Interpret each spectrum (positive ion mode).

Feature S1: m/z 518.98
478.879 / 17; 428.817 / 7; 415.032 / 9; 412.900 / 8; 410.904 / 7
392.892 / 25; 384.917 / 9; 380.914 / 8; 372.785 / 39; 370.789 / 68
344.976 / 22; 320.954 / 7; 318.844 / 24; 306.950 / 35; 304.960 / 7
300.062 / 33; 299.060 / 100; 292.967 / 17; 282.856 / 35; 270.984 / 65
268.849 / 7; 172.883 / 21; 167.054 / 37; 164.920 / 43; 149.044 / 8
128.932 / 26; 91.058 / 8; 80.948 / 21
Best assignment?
Likely inorganic or metal-containing ion. Confidence 0.65. Observed at 210 s.

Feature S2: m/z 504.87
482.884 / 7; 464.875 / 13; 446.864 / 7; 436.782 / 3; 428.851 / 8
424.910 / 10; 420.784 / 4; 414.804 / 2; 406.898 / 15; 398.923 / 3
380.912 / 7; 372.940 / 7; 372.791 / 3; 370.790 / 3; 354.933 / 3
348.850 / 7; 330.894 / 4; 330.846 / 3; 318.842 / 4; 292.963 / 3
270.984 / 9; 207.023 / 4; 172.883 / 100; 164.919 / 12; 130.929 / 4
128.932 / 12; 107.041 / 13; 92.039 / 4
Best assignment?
Likely inorganic or metal-containing ion. Confidence 0.65. Observed at 211 s.

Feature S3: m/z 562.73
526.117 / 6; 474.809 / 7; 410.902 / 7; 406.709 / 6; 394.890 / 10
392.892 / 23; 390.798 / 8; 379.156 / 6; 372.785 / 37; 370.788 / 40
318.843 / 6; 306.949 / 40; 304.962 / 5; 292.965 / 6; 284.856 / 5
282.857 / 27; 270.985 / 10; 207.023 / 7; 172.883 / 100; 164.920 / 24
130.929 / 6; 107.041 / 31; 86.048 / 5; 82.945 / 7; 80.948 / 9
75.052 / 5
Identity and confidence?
Likely inorganic or metal-containing ion. Confidence 0.65. Observed at 213 s.

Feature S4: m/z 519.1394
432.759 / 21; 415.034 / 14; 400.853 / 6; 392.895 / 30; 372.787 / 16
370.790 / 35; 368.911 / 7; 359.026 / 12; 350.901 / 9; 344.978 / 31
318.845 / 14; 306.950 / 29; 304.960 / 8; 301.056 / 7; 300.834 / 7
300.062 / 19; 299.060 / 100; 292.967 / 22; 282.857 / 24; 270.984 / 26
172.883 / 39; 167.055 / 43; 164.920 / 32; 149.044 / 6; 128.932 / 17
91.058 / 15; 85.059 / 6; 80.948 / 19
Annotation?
Likely siloxane background ion. A better scan would help confirm this. Confidence 0.93. Observed at 213 s.

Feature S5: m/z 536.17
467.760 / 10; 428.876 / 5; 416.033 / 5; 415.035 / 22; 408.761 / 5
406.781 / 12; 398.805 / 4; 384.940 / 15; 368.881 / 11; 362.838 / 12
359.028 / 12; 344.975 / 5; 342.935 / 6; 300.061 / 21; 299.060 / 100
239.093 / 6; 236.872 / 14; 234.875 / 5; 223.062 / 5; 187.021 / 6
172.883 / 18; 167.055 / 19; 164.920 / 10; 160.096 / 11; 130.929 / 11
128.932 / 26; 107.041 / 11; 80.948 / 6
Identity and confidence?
Likely siloxane background ion. A better scan would help confirm this. Confidence 0.93. Observed at 213 s.

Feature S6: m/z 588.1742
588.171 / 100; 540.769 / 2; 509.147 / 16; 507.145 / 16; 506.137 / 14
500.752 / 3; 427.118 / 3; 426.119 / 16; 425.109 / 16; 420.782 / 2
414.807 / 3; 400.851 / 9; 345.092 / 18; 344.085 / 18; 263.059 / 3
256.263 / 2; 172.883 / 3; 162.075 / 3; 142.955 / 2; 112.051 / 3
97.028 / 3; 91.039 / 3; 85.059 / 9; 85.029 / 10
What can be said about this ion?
Low-mass fragments fit 112.051 C4H6N3O+, 91.039 C3H7O3+, 85.029 C4H5O2+. Formula: undetermined. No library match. Observed at 216 s.

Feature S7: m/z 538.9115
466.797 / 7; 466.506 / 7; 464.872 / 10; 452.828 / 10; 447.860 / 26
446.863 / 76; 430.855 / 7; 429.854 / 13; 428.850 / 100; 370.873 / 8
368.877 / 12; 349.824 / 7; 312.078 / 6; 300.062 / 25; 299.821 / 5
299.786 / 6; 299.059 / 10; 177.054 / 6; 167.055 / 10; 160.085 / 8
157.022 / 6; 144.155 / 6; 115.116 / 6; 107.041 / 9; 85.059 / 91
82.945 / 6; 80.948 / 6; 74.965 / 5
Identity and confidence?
Likely inorganic or metal-containing ion. Confidence 0.65. Observed at 219 s.

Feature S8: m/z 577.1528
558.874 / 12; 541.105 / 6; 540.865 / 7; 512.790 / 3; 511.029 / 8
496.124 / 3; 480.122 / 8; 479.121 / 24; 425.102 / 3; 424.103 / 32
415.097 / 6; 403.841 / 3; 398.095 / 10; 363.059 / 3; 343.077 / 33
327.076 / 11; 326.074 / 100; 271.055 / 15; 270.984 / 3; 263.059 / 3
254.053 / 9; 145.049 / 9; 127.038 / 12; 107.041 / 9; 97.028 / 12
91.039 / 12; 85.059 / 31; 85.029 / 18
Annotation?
Low-mass fragments fit 91.039 C3H7O3+, 85.029 C4H5O2+. Formula: undetermined. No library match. Observed at 221 s.

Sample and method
Organism or sample type: Nostoc punctiforme
MS platform: Q Exactive
Preparation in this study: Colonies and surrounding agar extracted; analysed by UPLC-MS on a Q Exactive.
Extract: agar surrounding colonies
Strain: ATCC 29133 (PCC 73102)
Genotype: pks2 knockout
Title: Nostoc punctiforme ATCC 29133
